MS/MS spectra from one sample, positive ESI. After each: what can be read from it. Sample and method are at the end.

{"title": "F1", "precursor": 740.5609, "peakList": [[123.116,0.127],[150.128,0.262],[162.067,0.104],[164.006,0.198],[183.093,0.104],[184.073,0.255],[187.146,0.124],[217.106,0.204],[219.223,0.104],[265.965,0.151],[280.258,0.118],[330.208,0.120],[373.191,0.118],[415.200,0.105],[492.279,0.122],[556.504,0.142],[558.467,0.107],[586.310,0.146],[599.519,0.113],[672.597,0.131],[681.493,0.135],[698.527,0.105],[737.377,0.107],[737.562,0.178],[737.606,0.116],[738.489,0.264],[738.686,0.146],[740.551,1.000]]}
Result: Ion formula probably C42H79NO7P+. This ion alone may not settle the call. It comes off at 13.2 min.

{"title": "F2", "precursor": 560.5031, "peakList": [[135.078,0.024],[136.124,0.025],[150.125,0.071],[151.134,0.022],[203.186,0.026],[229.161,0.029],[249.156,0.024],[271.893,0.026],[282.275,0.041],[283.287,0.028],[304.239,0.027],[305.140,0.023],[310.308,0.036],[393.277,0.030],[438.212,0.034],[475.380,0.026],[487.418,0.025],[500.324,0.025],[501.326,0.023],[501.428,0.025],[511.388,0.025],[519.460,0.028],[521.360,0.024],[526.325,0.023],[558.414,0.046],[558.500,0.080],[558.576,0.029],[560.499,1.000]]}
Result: Ion formula C34H67NNaO3+; adduct and structure open. This ion alone may not settle the call. It comes off at 13.4 min.

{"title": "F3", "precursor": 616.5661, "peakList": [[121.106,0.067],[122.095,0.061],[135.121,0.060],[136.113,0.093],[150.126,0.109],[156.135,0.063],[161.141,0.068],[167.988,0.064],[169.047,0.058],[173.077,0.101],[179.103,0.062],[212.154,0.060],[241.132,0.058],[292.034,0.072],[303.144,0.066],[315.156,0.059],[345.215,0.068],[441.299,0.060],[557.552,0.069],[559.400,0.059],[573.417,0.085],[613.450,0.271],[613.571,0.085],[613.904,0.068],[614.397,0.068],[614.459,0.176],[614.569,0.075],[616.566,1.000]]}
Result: By mass alone: 136.113 C9H14N+. No confident formula. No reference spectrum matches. It comes off at 13.7 min.

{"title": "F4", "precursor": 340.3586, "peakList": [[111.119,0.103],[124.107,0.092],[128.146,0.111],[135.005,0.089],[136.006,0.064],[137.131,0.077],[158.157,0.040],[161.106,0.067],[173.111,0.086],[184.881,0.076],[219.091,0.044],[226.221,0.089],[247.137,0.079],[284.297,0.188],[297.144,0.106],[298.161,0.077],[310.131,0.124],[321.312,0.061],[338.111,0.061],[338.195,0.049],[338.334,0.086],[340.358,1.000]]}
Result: Ion formula C22H46NO+; adduct and structure open. This scan alone may not settle the call. It comes off at 13.7 min.

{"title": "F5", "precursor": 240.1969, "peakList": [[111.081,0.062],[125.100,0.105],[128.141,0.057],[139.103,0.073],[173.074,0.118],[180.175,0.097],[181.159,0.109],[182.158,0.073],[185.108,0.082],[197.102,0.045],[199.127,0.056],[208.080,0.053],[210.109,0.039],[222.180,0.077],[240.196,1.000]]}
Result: Ion formula probably C14H26NO2+. This scan alone may not settle the call. It comes off at 13.5 min.

{"title": "F6", "precursor": 663.4575, "peakList": [[135.116,0.121,"C10H15+"],[150.128,0.266],[156.141,0.096],[158.977,0.095],[173.116,0.095],[193.129,0.095],[206.104,0.101],[327.074,0.150,"C18H16O4P+"],[375.208,0.132,"C22H32O3P+"],[383.137,0.286,"C22H24O4P+"],[384.133,0.096],[399.320,0.104],[434.252,0.095],[439.205,0.351,"C26H32O4P+"],[440.202,0.176],[472.904,0.112],[495.264,0.672,"C30H40O4P+ (C12H24 lost)"],[496.267,0.407],[552.331,0.098],[573.467,0.098],[607.384,0.279,"C38H56O4P+ (C4H8 lost)"],[608.399,0.196],[660.439,0.170],[660.560,0.112],[660.618,0.124],[661.445,0.470],[661.538,0.138],[663.451,1.000,"C42H64O4P+ precursor"]]}
Result: Tentatively Tris(2,4-di-tert-butylphenyl)phosphate, CC(C)(C)c1ccc(OP(=O)(Oc2ccc(C(C)(C)C)cc2C(C)(C)C)Oc2ccc(C(C)(C)C)cc2C(C)(C)C)c(C(C)(C)C)c1 (C42H63O4P, [M+H]+). Likely class: Organic phosphoric acids and derivatives. It comes off at 13.5 min.
Structure candidates for C42H63O4P [M+H]+, most likely first: Tris(2,4-di-tert-butylphenyl)phosphate, CC(C)(C)c1ccc(OP(=O)(Oc2ccc(C(C)(C)C)cc2C(C)(C)C)Oc2ccc(C(C)(C)C)cc2C(C)(C)C)c(C(C)(C)C)c1: 0.54; CC(C)(C)c1cc(OP(=O)(Oc2ccc(C(C)(C)C)cc2C(C)(C)C)Oc2ccc(C(C)(C)C)cc2C(C)(C)C)cc(C(C)(C)C)c1: 0.05; not listed: 0.41

{"title": "F7", "precursor": 675.6788, "peakList": [[111.118,0.043,"C8H15+"],[114.092,0.050,"C6H12NO+"],[121.100,0.039],[125.096,0.036],[135.115,0.048,"C10H15+"],[139.110,0.039],[150.129,0.104,"C10H16N+"],[172.115,0.030],[184.073,0.069],[303.303,0.076],[304.304,0.030],[321.316,0.085,"C22H41O+"],[338.341,1.000,"C22H44NO+"],[339.344,0.214],[340.345,0.054],[359.221,0.055],[468.104,0.160],[469.109,0.063],[470.105,0.049],[471.108,0.042],[472.108,0.030],[475.383,0.042],[672.483,0.030],[672.539,0.034],[672.628,0.119],[673.409,0.039],[673.459,0.040],[673.619,0.065]]}
Result: Ion formula C44H87N2O2+; adduct and structure open. This scan alone may not settle the call. It comes off at 13.3 min.

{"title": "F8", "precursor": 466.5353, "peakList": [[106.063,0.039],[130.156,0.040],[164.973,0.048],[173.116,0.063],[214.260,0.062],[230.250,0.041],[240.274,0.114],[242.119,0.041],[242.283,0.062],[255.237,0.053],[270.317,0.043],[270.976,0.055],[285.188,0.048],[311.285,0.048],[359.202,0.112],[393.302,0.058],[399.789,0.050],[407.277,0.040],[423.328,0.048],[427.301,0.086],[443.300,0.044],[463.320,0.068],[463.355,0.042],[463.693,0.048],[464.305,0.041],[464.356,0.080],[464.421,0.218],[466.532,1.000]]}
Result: Ion formula probably C32H68N+. This scan alone may not settle the call. It comes off at 13.2 min.

{"title": "F9", "precursor": 811.6705, "peakList": [[104.106,0.030],[125.000,0.026],[135.100,0.035],[145.133,0.020],[146.979,0.045],[150.127,0.181,"C10H16N+"],[173.075,0.025],[184.072,1.000,"C5H15NO4P+"],[185.074,0.063],[186.077,0.039],[217.106,0.028],[359.212,0.021],[461.340,0.021],[473.099,0.021],[524.282,0.020],[576.504,0.020],[625.526,0.023],[672.659,0.021],[741.015,0.021],[748.519,0.024],[808.570,0.071],[809.471,0.030],[809.570,0.040]]}
Result: Ion C47H92N2O6P+, likely [M+H]+ of C47H91N2O6P; structure open. It comes off at 13.2 min.

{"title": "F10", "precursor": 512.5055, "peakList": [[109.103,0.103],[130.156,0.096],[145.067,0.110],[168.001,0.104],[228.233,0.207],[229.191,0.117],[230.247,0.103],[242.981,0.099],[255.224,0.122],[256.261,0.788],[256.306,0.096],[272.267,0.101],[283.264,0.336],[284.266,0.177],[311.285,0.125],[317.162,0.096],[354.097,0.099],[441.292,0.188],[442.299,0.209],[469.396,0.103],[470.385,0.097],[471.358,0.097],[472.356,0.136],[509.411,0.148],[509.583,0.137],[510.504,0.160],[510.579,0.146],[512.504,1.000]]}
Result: Ion formula probably C32H66NO3+. It comes off at 13.6 min.

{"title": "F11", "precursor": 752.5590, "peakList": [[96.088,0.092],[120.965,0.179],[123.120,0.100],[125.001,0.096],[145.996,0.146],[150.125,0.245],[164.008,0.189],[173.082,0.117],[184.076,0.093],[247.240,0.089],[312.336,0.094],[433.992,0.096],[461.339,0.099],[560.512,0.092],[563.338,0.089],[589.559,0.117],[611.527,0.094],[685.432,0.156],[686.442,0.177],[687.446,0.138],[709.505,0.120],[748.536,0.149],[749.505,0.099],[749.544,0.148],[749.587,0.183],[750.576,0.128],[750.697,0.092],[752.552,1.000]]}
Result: Ion formula probably C41H80NNaO7P+. It comes off at 13.5 min.

{"title": "F12", "precursor": 538.5212, "peakList": [[129.130,0.027],[135.107,0.028],[137.022,0.028],[165.163,0.030],[176.143,0.027],[254.249,0.050,"C16H32NO+"],[264.265,0.033],[272.253,0.042],[282.279,1.000,"C18H36NO+"],[283.279,0.181],[284.197,0.028],[284.283,0.040],[300.289,0.412,"C18H38NO2+"],[301.293,0.094],[310.308,0.094,"C20H40NO+"],[312.322,0.038],[329.316,0.031],[351.260,0.031],[430.905,0.033],[495.341,0.032],[535.375,0.031],[535.510,0.043],[536.359,0.047],[536.402,0.032],[536.513,0.055],[536.571,0.035],[536.607,0.080],[538.517,0.104,"C34H68NO3+ precursor"]]}
Result: Ion formula C34H68NO3+; adduct and structure open. This scan alone may not settle the call. It comes off at 13.5 min.

{"title": "F13", "precursor": 164.1443, "peakList": [[94.064,0.034,"C6H8N+ (C5H10 lost)"],[106.067,0.035],[120.079,0.034,"C8H10N+ (C3H8 lost)"],[121.088,0.036],[122.102,0.043],[124.073,0.038],[133.973,0.025],[134.096,0.300,"C9H12N+ (C2H6 lost)"],[135.104,0.343],[135.144,0.025],[136.108,0.062],[146.096,0.043],[147.089,0.020],[148.111,0.167,"C10H14N+ (CH4 lost)"],[149.119,0.090],[150.122,0.035],[162.107,0.047],[162.126,0.055],[164.143,1.000,"C11H18N+ precursor"]]}
Result: Ion C11H18N+, likely [M+H]+ of C11H17N; structure open. It comes off at 13.5 min.

{"title": "F14", "precursor": 756.5537, "peakList": [[98.983,0.048,"H4O4P+"],[104.110,0.052],[146.981,0.080],[150.126,0.166,"C10H16N+"],[184.072,1.000,"C5H15NO4P+"],[185.988,0.054],[216.942,0.048],[217.142,0.048,"C11H21O4+"],[219.043,0.047],[226.954,0.054],[244.178,0.048],[312.278,0.056],[314.272,0.051],[353.093,0.049],[428.091,0.053],[478.333,0.047],[517.371,0.051],[542.484,0.084],[573.476,0.051],[591.564,0.052],[697.472,0.065,"C39H70O8P+ (C3H9N lost)"],[726.558,0.056],[733.992,0.048],[752.552,0.085],[753.573,0.200],[754.535,0.070],[754.582,0.149],[756.549,0.212,"C42H79NO8P+ precursor"]]}
Result: Likely the lipid PC 34:3 (C42H78NO8P, [M+H]+). It comes off at 13.2 min.

{"title": "F15", "precursor": 726.5498, "peakList": [[146.980,0.074,"C2H5NaO4P+"],[150.127,0.059],[184.071,0.088],[281.178,0.041],[308.304,0.041],[393.297,1.000],[394.301,0.044],[413.264,0.032],[504.514,0.034],[542.491,0.089],[543.497,0.047],[544.507,0.042],[545.507,0.033],[563.523,0.049],[585.519,0.066,"C37H70NaO3+ (C2H8NO4P lost)"],[586.526,0.038],[587.544,0.072],[589.555,0.075,"C37H74NaO3+ (C2H4NO4P lost)"],[660.588,0.043],[666.482,0.069,"C36H70NNaO6P+ (C3H8O lost)"],[668.493,0.055],[683.501,0.034],[685.438,0.119],[686.441,0.061],[687.436,0.036],[723.523,0.045],[724.516,0.045],[726.543,0.230,"C39H78NNaO7P+ precursor"]]}
Result: Tentatively the lipid PE O-34:1 (C39H78NO7P, [M+Na]+). This ion alone may not settle the call. It comes off at 13.2 min.

{"title": "F16", "precursor": 338.3428, "peakList": [[102.087,0.027],[102.117,0.033],[121.105,0.035],[132.984,0.027],[135.001,0.043],[150.131,0.032],[151.130,0.030],[158.153,0.056,"C9H20NO+ (C13H24 lost)"],[172.164,0.026],[173.170,0.025],[184.071,0.023],[195.208,0.020],[200.197,0.025],[238.250,0.024,"C16H32N+ (C6H12O lost)"],[254.291,0.026],[256.262,0.590,"C16H34NO+ (C6H10 lost)"],[256.319,0.023],[257.263,0.039],[258.268,0.026],[259.000,0.022],[268.894,0.021],[296.323,0.026],[298.284,0.029],[298.315,0.054],[300.880,0.023],[318.963,0.020],[336.251,0.026],[338.339,1.000,"C22H44NO+ precursor"]]}
Result: Ion formula probably C22H44NO+. It comes off at 13.1 min.

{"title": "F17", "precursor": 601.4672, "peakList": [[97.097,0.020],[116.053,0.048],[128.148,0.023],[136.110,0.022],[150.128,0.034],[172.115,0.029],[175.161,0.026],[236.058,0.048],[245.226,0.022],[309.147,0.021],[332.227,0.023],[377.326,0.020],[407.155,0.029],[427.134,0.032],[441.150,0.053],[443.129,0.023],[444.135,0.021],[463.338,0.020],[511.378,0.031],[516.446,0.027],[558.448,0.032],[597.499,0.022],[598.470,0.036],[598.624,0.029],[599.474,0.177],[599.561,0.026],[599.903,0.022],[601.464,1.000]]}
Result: By mass alone: 150.128 C10H16N+. No confident formula. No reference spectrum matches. It comes off at 13.4 min.

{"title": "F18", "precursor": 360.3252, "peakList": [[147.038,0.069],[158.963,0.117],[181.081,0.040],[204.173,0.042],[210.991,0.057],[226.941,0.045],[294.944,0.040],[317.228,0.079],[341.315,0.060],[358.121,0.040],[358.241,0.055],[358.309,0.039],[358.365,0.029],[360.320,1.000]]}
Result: Ion formula probably C22H43NNaO+. This ion alone may not settle the call. It comes off at 13.1 min.

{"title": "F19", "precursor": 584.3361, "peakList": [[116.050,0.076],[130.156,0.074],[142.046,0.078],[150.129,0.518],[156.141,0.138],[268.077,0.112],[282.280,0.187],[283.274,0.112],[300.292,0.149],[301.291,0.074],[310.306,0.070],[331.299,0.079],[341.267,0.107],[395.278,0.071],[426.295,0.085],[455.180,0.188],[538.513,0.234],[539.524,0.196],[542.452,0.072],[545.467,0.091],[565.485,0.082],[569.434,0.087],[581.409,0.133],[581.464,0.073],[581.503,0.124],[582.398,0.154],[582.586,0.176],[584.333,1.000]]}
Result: By mass alone: 150.129 C10H16N+. No confident formula. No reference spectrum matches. It comes off at 13.4 min.

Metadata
Source given for the study: mixed oral bacterial isolates
MS platform: maXis
Sample metadata: material: biofilm extract
Study: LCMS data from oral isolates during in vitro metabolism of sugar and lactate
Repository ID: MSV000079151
